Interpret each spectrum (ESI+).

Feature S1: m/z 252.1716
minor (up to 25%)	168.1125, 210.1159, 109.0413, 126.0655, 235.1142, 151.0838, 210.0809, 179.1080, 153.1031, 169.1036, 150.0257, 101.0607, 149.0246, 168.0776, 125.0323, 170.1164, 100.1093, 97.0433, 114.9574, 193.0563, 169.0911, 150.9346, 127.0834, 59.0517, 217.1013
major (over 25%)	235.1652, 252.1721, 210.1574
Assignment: Small ions: 168.1125 C8H14N3O+, 153.1031 C8H13N2O+, 126.0655 C5H8N3O+, 101.0607 C5H9O2+. No confident formula. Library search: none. Retention 6 s.

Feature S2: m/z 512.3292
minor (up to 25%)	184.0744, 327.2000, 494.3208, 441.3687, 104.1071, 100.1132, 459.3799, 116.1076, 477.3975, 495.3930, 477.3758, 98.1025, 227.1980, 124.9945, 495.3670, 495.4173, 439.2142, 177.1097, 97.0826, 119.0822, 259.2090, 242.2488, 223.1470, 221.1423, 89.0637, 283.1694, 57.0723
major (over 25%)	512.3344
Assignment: Neutral losses: H2O to 494.3208. Small ions: 116.1076 C6H14NO+, 104.1071 C5H14NO+. Commonly read as 104.1071 (choline), though other structures fit. No confident formula. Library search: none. Retention 71 s.

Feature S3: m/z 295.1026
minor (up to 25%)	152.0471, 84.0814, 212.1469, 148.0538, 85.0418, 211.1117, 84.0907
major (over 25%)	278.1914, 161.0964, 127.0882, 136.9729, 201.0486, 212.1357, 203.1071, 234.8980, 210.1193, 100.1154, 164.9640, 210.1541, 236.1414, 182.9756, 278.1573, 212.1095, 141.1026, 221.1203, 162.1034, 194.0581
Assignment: Small ions: 141.1026 C7H13N2O+, 84.0814 C5H10N+. Commonly read as 84.0814 (lysine or pipecolate immonium), though other structures fit. No confident formula. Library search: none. Retention 234 s.

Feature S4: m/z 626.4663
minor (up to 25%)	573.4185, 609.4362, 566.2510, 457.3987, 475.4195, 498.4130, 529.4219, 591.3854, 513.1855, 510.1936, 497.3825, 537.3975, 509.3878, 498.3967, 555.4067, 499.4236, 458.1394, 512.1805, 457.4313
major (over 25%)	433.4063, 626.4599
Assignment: Ion C35H64NO8+, likely [M+NH4]+ of C35H60O8; structure open. (p = 0.81). Retention 280 s.
Candidates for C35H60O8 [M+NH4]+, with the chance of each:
  CCCCCCCCCCCCCCCCCCCCCCCc1cc(O)cc(OC2OC(C(=O)O)C(O)C(O)C2O)c1 (in silico) (0.14)
  CCCCCCCCCCCCCCCCCCCCCc1cc(OC)c(C)c(OC2OC(C(=O)O)C(O)C(O)C2O)c1 (in silico) (0.03)
  something else (0.83)
Fragment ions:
  433.4063: C29H53O2+
  573.4185: C35H57O6+ (loss of 2 H2O + NH3)
  609.4362: C35H61O8+ (loss of NH3)
  626.4599: C35H64NO8+ precursor

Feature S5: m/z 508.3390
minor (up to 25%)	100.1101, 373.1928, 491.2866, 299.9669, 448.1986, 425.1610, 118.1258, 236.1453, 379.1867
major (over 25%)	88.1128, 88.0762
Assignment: Small ions: 88.1128 C5H14N+, 88.0762 C4H10NO+. Candidate ion formulas, none certain: C25H51NO7P+ (58% of fragment height). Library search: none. Retention 196 s.

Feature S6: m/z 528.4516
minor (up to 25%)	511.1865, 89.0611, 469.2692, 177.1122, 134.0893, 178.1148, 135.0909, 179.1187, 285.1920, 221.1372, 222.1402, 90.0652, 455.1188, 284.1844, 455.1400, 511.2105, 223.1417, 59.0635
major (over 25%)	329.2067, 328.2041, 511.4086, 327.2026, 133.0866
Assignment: Small ions: 135.0909 C8H11N2+, 133.0866 C6H13O3+. Commonly read as 133.0866 (polyethylene glycol unit), though other structures fit. No confident formula. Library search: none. Retention 117 s.

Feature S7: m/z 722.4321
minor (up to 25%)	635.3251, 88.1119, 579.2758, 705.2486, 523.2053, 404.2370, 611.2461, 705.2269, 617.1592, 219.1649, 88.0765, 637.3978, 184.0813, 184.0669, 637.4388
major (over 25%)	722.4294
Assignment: Small ions: 88.1119 C5H14N+, 88.0765 C4H10NO+. No confident formula. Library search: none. Retention 222 s.

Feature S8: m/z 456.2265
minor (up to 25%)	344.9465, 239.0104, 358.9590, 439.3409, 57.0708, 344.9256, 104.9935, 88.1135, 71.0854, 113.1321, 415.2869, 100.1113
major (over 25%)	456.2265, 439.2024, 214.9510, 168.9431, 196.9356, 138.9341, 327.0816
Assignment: Neutral losses: NH3 to 439.2024. Small ions: 57.0708 C4H9+. No confident formula. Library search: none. Retention 258 s.

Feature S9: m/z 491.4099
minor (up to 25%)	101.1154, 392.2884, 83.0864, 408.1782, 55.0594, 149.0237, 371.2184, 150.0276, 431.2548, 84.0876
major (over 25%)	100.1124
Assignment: Small ions: 100.1124 C6H14N+, 83.0864 C6H11+. No confident formula. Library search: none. Retention 517 s.

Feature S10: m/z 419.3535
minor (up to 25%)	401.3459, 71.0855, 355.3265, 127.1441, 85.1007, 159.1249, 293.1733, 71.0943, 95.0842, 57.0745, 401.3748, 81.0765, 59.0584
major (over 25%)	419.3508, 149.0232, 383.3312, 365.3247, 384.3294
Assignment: Small ions: 85.1007 C6H13+, 71.0855 C5H11+. No confident formula. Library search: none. Retention 239 s.

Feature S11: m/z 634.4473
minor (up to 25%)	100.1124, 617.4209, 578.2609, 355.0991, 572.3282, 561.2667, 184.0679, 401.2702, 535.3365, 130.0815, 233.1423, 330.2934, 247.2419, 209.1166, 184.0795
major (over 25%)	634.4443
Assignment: Neutral losses: NH3 to 617.4209. Small ions: 100.1124 C6H14N+. No confident formula. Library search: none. Retention 243 s.

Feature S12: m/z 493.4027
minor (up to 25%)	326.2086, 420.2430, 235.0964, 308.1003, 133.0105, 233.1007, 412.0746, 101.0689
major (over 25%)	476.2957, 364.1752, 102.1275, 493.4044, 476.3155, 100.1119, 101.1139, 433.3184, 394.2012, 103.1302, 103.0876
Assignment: Small ions: 103.0876 C4H11N2O+, 102.1275 C6H16N+, 100.1119 C6H14N+. No confident formula. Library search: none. Retention 206 s.

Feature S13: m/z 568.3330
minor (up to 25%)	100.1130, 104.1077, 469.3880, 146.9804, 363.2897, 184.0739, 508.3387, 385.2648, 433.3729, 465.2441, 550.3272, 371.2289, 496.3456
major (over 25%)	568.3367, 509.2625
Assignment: Ion C28H52NNaO7P+, likely [M+Na]+ of C28H52NO7P; structure open. Likely class: Glycerophospholipids. (p = 0.86). Retention 89 s.
Fragment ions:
  100.1130: C6H14N+
  104.1077: C5H14NO+
  509.2625: C25H43NaO7P+ (loss of C3H9N)
  568.3367: C28H52NNaO7P+ precursor

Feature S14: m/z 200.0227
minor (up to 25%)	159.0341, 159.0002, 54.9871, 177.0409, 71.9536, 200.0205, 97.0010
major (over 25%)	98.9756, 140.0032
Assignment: Likely calcium adduct ion: CaC6H10NO4+. (p = 0.80). Retention 166 s.

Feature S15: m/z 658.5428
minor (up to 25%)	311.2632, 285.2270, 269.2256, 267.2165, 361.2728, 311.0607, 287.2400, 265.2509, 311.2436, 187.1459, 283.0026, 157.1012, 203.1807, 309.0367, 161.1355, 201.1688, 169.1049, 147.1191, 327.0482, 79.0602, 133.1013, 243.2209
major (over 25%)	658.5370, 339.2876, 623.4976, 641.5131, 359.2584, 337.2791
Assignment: Best ion formula, uncertain: C41H72NO5+. Retention 435 s.
Fragment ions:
  157.1012: C12H13+
  269.2256: C20H29+
  339.2876: C21H39O3+
  359.2584: C23H35O3+
  361.2728: C23H37O3+
  641.5131: C41H69O5+ (loss of NH3)
  658.5370: C41H72NO5+ precursor

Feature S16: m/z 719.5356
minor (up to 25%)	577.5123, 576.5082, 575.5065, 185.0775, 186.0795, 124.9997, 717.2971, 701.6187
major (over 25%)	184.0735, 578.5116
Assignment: Best ion formula, uncertain: C39H77NO8P+. The selected precursor is its M+1 isotope peak. (p = 0.57). Retention 382 s.

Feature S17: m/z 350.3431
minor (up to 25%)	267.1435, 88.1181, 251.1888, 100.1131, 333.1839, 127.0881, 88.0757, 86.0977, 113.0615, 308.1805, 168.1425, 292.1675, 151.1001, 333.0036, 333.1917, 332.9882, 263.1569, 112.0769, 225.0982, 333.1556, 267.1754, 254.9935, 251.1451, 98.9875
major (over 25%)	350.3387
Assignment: Small ions: 100.1131 C6H14N+, 88.0757 C4H10NO+. No confident formula. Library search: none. Retention 218 s.

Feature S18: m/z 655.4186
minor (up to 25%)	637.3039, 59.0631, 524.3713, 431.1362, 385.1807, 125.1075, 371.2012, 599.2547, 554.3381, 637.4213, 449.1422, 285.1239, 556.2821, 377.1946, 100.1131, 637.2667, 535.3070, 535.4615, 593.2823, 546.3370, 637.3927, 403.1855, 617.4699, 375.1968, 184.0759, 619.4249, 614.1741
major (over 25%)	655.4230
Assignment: Small ions: 125.1075 C7H13N2+, 100.1131 C6H14N+. No confident formula. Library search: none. Retention 137 s.

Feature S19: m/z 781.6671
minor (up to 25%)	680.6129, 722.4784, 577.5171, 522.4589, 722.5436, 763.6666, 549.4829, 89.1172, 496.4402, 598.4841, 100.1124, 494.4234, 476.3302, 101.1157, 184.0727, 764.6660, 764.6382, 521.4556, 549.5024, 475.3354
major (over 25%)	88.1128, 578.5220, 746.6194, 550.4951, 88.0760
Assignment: Small ions: 100.1124 C6H14N+, 88.1128 C5H14N+, 88.0760 C4H10NO+. No confident formula. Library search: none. Retention 548 s.

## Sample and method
Source: Homo sapiens
Material: plasma
Treatment: peak exercise
Clinical group: healthy control
Method: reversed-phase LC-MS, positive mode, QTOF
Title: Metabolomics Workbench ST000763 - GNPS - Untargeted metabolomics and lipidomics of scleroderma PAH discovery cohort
